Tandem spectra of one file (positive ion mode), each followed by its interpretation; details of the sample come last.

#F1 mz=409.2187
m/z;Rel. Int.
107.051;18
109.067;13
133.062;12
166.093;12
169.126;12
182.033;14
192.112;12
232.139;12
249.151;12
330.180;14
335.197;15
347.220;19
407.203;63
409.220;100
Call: No confident formula. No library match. tR 3.2 min.

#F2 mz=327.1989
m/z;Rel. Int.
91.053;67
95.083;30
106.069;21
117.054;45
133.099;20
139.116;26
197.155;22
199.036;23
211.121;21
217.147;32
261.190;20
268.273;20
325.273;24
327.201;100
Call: Ion formula probably C18H31O3S+. A better scan would help confirm this. Some main peaks are unassigned, so the spectrum may be mixed. tR 5.8 min.

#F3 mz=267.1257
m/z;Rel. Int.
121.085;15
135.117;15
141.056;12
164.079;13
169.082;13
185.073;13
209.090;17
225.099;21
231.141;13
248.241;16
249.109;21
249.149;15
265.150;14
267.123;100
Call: Fragments with one fitting formula: 135.117 C10H15+, 121.085 C5H13O3+. No confident formula. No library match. tR 1.9 min.

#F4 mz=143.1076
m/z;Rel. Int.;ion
83.087;11;C6H11+ (loss of C2H4O2)
96.090;4;
97.104;17;
108.093;17;
125.097;100;C8H13O+ (loss of H2O)
143.106;30;C8H15O2+ (precursor)
Call: Likely formula C8H14O2 ([M+H]+, ion C8H15O2+). Estimated probability 0.86. tR 3.4 min.
Chance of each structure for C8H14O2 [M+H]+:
CCCC1CCCC(=O)O1: 0.10
5-ethyl-6-methyloxan-2-one, CCC1CCC(=O)OC1C: 0.07
gamma-Octanolactone, CCCCC1CCC(=O)O1: 0.04
not listed: 0.79

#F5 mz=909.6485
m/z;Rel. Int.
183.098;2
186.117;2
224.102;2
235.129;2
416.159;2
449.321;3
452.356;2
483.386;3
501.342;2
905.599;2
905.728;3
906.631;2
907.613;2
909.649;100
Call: Ion formula probably C46H94NaO15+. This ion alone may not settle the call. tR 7.9 min.

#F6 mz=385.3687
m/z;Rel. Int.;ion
121.095;20;
147.066;14;
157.131;19;
178.133;18;
183.175;14;C12H23O+
271.226;25;C16H31O3+ (loss of C8H18)
321.315;32;C22H41O+ (loss of C2H8O2)
322.323;19;
357.320;13;
367.355;100;C24H47O2+ (loss of H2O)
368.363;43;
383.191;25;
383.271;26;
383.352;20;
Call: Ion formula probably C24H49O3+. A better scan would help confirm this. Estimated probability 0.82. tR 8.7 min.

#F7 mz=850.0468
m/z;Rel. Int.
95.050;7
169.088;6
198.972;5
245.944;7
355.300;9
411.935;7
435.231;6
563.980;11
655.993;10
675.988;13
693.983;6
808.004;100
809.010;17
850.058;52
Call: Losses from the precursor: C3H6 to 808.004. Fragments with one fitting formula: 95.050 C6H7O+. No confident formula. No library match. tR 6.3 min.

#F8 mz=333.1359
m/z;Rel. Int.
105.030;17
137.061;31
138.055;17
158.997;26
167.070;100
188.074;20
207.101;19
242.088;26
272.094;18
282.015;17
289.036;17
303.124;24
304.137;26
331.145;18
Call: Possibly a dimer of the ion at 167.070. Losses from the precursor: CH2O to 303.124. No confident formula. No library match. tR 2.2 min.

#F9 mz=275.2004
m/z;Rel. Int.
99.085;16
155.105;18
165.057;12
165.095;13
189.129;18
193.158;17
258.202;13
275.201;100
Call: Ion formula probably C18H27O2+. Possibly formed in the source. tR 4.0 min.

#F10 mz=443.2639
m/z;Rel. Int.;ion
90.059;8;
109.106;8;
132.091;8;
163.072;9;
187.151;9;C11H23S+
195.117;16;C15H15+
215.178;8;C16H23+
235.134;8;C14H19O3+
275.161;7;
341.292;7;
363.310;100;C20H43O5+ (loss of SO3)
364.311;13;
411.300;9;
437.149;7;
Call: Likely formula C20H42O8S ([M+H]+, ion C20H43O8S+). A better scan would help confirm this. Estimated probability 0.72. tR 5.9 min.
Chance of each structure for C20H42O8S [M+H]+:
CCCCCCCCCCCCOCCOCCOCCOCCOS(=O)(=O)O: 0.41
not listed: 0.59

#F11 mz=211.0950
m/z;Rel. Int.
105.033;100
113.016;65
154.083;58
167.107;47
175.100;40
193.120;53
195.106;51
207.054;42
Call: Ion formula probably C11H15O4+. A better scan would help confirm this. tR 1.9 min.

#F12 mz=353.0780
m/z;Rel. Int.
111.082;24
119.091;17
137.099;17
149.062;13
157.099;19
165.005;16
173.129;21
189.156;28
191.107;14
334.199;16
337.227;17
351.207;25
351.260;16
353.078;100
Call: Ion formula probably C18H18KO5+. This ion alone may not settle the call. tR 5.5 min.

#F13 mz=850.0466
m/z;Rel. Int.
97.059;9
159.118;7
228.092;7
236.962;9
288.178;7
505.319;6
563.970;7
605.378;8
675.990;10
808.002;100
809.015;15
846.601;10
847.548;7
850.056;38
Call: Losses from the precursor: C3H6 to 808.002. Fragments with one fitting formula: 159.118 C12H15+. No confident formula. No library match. tR 8.3 min.

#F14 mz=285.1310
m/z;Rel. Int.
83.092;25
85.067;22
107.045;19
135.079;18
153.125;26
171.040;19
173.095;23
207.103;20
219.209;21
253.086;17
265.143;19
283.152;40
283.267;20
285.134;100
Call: No confident formula. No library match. tR 3.0 min.

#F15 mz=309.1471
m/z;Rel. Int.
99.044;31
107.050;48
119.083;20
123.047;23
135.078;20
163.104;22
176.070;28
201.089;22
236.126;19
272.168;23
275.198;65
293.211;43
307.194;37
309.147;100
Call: Ion formula probably C20H21O3+. Possibly formed in the source. Some main peaks are unassigned, so the spectrum may be mixed. tR 4.0 min.

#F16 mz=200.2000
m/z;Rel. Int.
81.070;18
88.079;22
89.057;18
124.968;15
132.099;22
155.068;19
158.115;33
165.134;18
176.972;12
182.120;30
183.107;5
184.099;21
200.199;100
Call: Ion formula probably C12H26NO+. tR 2.4 min.

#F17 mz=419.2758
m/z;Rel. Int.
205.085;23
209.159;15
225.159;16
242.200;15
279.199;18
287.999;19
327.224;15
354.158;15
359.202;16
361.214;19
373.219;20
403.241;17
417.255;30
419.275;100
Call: Ion formula probably C25H39O5+. A better scan would help confirm this. Some main peaks are unassigned, so the spectrum may be mixed. tR 5.0 min.

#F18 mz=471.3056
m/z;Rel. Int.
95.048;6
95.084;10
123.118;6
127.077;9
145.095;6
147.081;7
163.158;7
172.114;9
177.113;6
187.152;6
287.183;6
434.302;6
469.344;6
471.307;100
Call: Ion formula probably C27H44NaO5+. This ion alone may not settle the call. tR 8.7 min.

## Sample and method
Sample origin: Homo sapiens
Mass spectrometer: maXis
Preparation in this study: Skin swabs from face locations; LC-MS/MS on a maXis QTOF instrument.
Time: day 1, 24 hours after first use
Treatment: Colgate facial cleanser
Material: facial skin swab
Data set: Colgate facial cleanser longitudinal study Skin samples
Tags: Facial cleanser, skin, temporal
